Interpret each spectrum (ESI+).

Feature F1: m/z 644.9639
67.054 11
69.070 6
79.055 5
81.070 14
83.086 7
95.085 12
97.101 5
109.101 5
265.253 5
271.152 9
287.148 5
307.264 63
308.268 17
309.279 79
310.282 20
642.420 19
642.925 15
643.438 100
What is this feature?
Fragments with one fitting formula: 109.101 C8H13+, 97.101 C7H13+, 95.085 C7H11+, 83.086 C6H11+, 81.070 C6H9+, 79.055 C6H7+, 69.070 C5H9+, 67.054 C5H7+. Retention 24.6 min.

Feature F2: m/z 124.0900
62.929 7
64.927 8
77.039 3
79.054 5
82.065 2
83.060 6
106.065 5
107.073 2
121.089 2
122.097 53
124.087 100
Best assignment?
Fragments with one fitting formula: 79.054 C6H7+. Retention 24.6 min.

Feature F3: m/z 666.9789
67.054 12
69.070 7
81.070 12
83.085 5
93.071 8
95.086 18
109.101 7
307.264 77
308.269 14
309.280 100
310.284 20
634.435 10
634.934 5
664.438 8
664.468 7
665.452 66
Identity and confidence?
Fragments with one fitting formula: 109.101 C8H13+, 95.086 C7H11+, 93.071 C7H9+, 81.070 C6H9+, 69.070 C5H9+, 67.054 C5H7+. Retention 24.7 min.

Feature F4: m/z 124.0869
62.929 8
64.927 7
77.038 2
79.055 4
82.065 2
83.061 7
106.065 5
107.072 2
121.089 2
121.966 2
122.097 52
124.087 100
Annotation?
Ion formula probably C6H10N3+. This spectrum alone may not be enough to confirm it. Retention 24.7 min.

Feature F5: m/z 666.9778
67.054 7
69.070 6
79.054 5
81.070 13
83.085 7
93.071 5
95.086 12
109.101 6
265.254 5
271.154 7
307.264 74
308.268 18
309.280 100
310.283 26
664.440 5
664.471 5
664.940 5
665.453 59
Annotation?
Fragments with one fitting formula: 109.101 C8H13+, 95.086 C7H11+, 83.085 C6H11+, 81.070 C6H9+, 79.054 C6H7+, 69.070 C5H9+, 67.054 C5H7+. Retention 24.7 min.

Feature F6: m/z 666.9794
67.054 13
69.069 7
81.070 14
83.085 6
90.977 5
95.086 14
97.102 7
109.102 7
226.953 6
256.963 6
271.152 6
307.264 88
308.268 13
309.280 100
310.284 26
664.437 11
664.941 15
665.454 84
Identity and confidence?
Fragments with one fitting formula: 109.102 C8H13+, 97.102 C7H13+, 95.086 C7H11+, 83.085 C6H11+, 81.070 C6H9+, 69.069 C5H9+, 67.054 C5H7+. Retention 24.7 min.

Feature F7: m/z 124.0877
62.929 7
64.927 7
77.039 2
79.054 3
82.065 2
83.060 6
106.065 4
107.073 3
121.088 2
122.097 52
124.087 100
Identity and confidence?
Ion formula probably C6H10N3+. Retention 24.8 min.

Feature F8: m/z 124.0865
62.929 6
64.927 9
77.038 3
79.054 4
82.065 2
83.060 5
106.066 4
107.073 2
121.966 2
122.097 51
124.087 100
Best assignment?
Ion formula probably C6H10N3+. Retention 24.8 min.

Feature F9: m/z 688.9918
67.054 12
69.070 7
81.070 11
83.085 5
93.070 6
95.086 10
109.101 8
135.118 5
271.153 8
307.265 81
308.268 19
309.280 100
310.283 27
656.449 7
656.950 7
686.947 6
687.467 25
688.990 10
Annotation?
Fragments with one fitting formula: 109.101 C8H13+, 95.086 C7H11+, 93.070 C7H9+, 81.070 C6H9+, 69.070 C5H9+, 67.054 C5H7+. Retention 24.8 min.

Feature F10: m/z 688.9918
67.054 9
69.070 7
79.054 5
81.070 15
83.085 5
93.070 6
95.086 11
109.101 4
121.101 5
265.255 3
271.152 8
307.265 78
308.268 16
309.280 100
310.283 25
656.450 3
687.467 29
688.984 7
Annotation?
Fragments with one fitting formula: 121.101 C9H13+, 95.086 C7H11+, 93.070 C7H9+, 83.085 C6H11+, 81.070 C6H9+, 79.054 C6H7+, 69.070 C5H9+, 67.054 C5H7+. Retention 24.8 min.

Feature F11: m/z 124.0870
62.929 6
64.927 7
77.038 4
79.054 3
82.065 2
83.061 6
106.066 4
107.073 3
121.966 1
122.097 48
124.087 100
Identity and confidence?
Ion formula probably C6H10N3+. Retention 24.9 min.

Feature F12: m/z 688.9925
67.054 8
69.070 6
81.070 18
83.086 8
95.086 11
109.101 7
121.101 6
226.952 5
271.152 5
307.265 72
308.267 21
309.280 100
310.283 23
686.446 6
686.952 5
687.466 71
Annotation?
Fragments with one fitting formula: 121.101 C9H13+, 109.101 C8H13+, 95.086 C7H11+, 83.086 C6H11+, 81.070 C6H9+, 69.070 C5H9+, 67.054 C5H7+. Retention 24.9 min.

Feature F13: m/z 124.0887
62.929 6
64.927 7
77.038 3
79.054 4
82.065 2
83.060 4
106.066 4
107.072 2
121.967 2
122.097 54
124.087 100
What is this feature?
Fragments with one fitting formula: 83.060 C4H7N2+, 79.054 C6H7+. Retention 24.9 min.

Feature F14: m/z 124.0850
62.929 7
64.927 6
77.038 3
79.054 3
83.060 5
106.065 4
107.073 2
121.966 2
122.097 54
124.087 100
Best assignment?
Fragments with one fitting formula: 83.060 C4H7N2+, 79.054 C6H7+, 77.038 C6H5+. Retention 24.9 min.

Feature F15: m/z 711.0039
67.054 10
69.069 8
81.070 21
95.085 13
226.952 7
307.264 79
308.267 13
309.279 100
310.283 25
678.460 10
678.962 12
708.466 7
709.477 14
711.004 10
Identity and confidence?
Fragments with one fitting formula: 95.085 C7H11+, 81.070 C6H9+, 69.069 C5H9+, 67.054 C5H7+. Retention 24.9 min.

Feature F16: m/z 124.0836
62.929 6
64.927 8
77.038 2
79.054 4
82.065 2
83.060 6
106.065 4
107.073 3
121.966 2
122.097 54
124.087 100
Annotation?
No confident match or formula. Retention 24.9 min.

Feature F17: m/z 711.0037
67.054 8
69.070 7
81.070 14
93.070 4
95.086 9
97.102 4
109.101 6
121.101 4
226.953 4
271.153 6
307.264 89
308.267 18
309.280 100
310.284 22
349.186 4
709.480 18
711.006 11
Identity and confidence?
Fragments with one fitting formula: 109.101 C8H13+, 95.086 C7H11+, 81.070 C6H9+, 69.070 C5H9+, 67.054 C5H7+. Retention 24.9 min.

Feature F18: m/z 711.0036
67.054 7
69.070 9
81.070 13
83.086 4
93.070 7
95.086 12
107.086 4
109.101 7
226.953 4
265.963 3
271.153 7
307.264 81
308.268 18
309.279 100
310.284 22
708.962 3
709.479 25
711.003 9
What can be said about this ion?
Fragments with one fitting formula: 109.101 C8H13+, 95.086 C7H11+, 93.070 C7H9+, 81.070 C6H9+, 69.070 C5H9+, 67.054 C5H7+. Retention 25.0 min.

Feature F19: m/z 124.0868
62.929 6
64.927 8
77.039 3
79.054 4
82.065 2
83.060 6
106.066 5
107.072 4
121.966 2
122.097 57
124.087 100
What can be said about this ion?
Ion formula probably C6H10N3+. Retention 25.1 min.

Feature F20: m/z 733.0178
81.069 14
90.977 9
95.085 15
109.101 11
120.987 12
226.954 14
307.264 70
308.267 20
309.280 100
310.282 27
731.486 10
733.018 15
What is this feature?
Fragments with one fitting formula: 109.101 C8H13+, 95.085 C7H11+, 81.069 C6H9+. Retention 25.1 min.

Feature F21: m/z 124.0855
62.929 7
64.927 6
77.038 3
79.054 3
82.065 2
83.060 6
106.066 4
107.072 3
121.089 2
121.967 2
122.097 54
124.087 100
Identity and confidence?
Fragments with one fitting formula: 83.060 C4H7N2+, 79.054 C6H7+, 77.038 C6H5+. Retention 25.1 min.

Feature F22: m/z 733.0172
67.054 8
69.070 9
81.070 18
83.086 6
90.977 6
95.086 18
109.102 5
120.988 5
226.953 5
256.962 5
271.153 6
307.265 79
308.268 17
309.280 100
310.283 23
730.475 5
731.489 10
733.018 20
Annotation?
Fragments with one fitting formula: 109.102 C8H13+, 95.086 C7H11+, 83.086 C6H11+, 81.070 C6H9+, 69.070 C5H9+, 67.054 C5H7+. Retention 25.1 min.

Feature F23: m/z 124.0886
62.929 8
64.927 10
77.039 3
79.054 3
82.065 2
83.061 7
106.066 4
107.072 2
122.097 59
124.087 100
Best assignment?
Fragments with one fitting formula: 83.061 C4H7N2+, 79.054 C6H7+, 77.039 C6H5+. Retention 25.2 min.

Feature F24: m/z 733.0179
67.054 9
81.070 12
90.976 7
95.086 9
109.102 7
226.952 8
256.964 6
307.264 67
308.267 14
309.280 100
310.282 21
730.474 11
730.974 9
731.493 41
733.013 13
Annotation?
Fragments with one fitting formula: 109.102 C8H13+, 95.086 C7H11+, 81.070 C6H9+, 67.054 C5H7+. Retention 25.2 min.

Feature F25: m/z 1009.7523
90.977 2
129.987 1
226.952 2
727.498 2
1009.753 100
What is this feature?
Likely formula C56H106O13 ([M+Na]+, ion C56H106NaO13+). This scan alone may not settle the call. Retention 25.2 min.
Possible structures for C56H106O13 [M+Na]+ (probability): CCCCCCCCC=CCCCCCCCC(=O)OCCOCCOCCOCCOCCOCCOCCOCCOCCOCCOC(=O)CCCCCCCC=CCCCCCCCC (in silico) (13%); not listed (87%)

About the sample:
Organisms in the study include: Alphaproteobacteria, Gammaproteobacteria, Epsilonproteobacteria, Rubrobacteridae
Mass spectrometer: maXis
Study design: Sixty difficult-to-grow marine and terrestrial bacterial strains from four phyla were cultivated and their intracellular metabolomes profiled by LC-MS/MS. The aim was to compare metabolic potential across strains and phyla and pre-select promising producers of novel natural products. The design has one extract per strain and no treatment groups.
Material: bacterial cells
Extract: acetone extract of biomass
Method: C18 reversed phase, positive ESI, maXis QToF
Title: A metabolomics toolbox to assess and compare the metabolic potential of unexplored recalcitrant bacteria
